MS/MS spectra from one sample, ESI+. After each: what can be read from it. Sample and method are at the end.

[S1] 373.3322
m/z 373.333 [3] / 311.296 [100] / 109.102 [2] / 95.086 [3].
Tentatively 2-(2-hydroxyethoxy)ethyl octadecanoate, CCCCCCCCCCCCCCCCCC(=O)OCCOCCO or a related isomer (C22H44O4, [M+H]+). Class: Fatty Acyls. It comes off at 12.9 min.
Chance of each structure for C22H44O4 [M+H]+: 2-(2-hydroxyethoxy)ethyl octadecanoate, CCCCCCCCCCCCCCCCCC(=O)OCCOCCO: 60% | 2-(2-hydroxyethoxy)ethyl 16-methylheptadecanoate, CC(C)CCCCCCCCCCCCCCC(=O)OCCOCCO: 6% | other: 34%
Assigned peaks: 373.333 = C22H45O4+ precursor | 311.296 = C20H39O2+ loss of C2H6O2

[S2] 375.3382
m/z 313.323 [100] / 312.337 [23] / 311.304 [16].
Tentative composition C24H43N2O+. It comes off at 13.0 min.

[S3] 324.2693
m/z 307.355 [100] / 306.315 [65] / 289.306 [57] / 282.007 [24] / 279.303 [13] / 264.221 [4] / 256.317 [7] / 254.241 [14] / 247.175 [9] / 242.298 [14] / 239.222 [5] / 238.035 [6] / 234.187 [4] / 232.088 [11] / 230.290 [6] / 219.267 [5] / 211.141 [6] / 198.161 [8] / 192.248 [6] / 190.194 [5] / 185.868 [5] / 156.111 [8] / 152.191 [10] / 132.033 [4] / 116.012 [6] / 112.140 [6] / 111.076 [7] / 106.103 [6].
Tentative composition C23H34N+. This scan alone may not settle the call. Much of the strong signal is not assigned to this ion. It comes off at 13.0 min.

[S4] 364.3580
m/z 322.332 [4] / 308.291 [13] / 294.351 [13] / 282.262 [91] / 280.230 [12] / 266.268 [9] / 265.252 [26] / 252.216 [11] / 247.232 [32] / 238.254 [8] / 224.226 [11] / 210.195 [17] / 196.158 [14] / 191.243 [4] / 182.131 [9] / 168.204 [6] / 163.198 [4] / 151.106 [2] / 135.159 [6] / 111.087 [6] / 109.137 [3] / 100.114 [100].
Tentative composition C24H46NO+. This scan alone may not settle the call. Much of the strong signal is not assigned to this ion. It comes off at 13.2 min.

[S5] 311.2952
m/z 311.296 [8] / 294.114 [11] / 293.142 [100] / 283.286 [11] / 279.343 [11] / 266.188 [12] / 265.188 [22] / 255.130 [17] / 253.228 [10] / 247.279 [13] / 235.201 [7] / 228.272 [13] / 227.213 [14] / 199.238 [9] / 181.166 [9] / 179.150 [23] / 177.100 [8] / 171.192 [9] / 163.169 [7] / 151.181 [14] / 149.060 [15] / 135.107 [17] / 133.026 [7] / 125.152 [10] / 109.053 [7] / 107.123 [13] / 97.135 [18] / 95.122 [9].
Tentative composition C20H39O2+. Much of the strong signal is not assigned to this ion. It comes off at 13.2 min.

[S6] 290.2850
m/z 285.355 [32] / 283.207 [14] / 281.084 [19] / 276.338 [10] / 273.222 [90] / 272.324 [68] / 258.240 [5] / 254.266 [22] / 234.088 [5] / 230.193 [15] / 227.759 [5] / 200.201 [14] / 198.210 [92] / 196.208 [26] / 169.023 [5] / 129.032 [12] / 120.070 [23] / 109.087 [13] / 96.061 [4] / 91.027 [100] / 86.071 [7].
The ion is C20H36N+. This scan alone may not settle the call. Much of the strong signal is not assigned to this ion. It comes off at 13.2 min.

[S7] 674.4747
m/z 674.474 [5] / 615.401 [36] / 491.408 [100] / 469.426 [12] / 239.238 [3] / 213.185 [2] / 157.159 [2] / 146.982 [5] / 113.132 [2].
Ion C34H70NNaO8P+, likely [M+Na]+ of C34H70NO8P; structure open. Class: Glycerophospholipids. It comes off at 13.2 min.
Chance of each structure for C34H70NO8P [M+Na]+: CCCCCCCCCCCCCCCC(=O)OC(COCCCCCCCCCCO)COP(=O)([O-])OCC[N+](C)(C)C (in silico): 5% | CCCCCCCCCCCCCCCC(=O)OCC(COP(=O)([O-])OCC[N+](C)(C)C)OCCOCCCCCCCC (in silico): 5% | other: 90%
Assigned peaks: 674.474 = C34H70NNaO8P+ precursor | 615.401 = C31H61NaO8P+ loss of C3H9N | 491.408 = C29H56NaO4+ loss of C5H14NO4P | 469.426 = C29H57O4+ | 146.982 = C2H5NaO4P+

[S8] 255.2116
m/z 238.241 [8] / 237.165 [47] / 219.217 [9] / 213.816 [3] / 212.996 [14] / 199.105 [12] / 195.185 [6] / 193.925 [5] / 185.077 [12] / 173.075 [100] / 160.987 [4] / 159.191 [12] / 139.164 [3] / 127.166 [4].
Tentative composition C19H27+. This scan alone may not settle the call. Much of the strong signal is not assigned to this ion. It comes off at 13.3 min.

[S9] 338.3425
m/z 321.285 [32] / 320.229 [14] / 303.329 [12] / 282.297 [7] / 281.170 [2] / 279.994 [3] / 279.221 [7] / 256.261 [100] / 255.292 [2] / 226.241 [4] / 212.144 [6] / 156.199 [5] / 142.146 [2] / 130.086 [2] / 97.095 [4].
The ion is C22H44NO+. This scan alone may not settle the call. It comes off at 13.4 min.

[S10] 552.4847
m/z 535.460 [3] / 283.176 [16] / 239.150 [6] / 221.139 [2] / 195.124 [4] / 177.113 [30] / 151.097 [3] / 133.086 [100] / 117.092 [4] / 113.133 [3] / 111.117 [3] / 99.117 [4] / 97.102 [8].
Tentatively CCCCCCCCCCCCCCCCCCOCCOCCOCCOCCOCCOCCO or a related isomer (C30H62O7, [M+NH4]+). Class: Organooxygen compounds. It comes off at 13.4 min.
Chance of each structure for C30H62O7 [M+NH4]+: CCCCCCCCCCCCCCCCCCOCCOCCOCCOCCOCCOCCO: 56% | other: 44%
Assigned peaks: 283.176 = C12H27O7+ | 239.150 = C10H23O6+ | 97.102 = C7H13+

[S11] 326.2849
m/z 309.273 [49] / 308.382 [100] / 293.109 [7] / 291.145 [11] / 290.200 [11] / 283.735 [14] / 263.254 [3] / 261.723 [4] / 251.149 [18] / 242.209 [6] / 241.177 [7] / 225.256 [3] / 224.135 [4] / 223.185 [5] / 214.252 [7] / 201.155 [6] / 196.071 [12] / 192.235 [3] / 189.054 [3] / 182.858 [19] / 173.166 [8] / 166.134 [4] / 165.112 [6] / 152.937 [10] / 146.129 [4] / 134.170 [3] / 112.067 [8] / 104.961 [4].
Tentative composition C23H36N+. This scan alone may not settle the call. Much of the strong signal is not assigned to this ion. It comes off at 13.6 min.

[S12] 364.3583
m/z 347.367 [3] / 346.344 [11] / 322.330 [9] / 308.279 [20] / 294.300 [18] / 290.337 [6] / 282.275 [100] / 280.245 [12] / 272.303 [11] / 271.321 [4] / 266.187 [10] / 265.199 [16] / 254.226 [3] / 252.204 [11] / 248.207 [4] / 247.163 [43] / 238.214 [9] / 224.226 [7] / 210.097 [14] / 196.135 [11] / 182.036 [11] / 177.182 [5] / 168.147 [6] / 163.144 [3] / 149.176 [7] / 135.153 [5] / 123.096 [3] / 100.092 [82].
The ion is C24H46NO+. This scan alone may not settle the call. Much of the strong signal is not assigned to this ion. It comes off at 13.7 min.

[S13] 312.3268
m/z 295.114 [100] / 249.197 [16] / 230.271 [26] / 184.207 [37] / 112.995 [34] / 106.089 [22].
Tentative composition C20H42NO+. This scan alone may not settle the call. Much of the strong signal is not assigned to this ion. It comes off at 13.7 min.

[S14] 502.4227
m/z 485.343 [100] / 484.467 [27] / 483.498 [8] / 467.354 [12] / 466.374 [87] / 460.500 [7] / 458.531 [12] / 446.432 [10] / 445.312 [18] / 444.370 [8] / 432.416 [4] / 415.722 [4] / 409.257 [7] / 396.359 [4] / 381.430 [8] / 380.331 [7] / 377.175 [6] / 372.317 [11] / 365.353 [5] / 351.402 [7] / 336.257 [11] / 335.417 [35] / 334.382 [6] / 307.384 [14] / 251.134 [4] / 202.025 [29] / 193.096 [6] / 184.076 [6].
Tentative composition C30H57NNaO3+. Another ion of the same compound would help confirm this. Much of the strong signal is not assigned to this ion. It comes off at 13.8 min.

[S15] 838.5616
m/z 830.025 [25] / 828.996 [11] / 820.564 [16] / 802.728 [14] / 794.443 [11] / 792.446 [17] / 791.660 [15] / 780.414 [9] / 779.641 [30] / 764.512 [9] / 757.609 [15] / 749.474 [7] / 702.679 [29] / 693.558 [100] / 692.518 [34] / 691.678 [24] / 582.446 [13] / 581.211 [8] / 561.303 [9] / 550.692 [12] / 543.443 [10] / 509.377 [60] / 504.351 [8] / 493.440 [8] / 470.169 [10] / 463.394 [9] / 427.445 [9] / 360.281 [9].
Tentative composition C46H81NO10P+. This scan alone may not settle the call. It comes off at 13.9 min.

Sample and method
Organism: Homo sapiens
MS platform: LTQ Orbitrap Velos
Sample metadata: strain: HEK293T-ACE2; material: cells; treatment: mock infection
Study: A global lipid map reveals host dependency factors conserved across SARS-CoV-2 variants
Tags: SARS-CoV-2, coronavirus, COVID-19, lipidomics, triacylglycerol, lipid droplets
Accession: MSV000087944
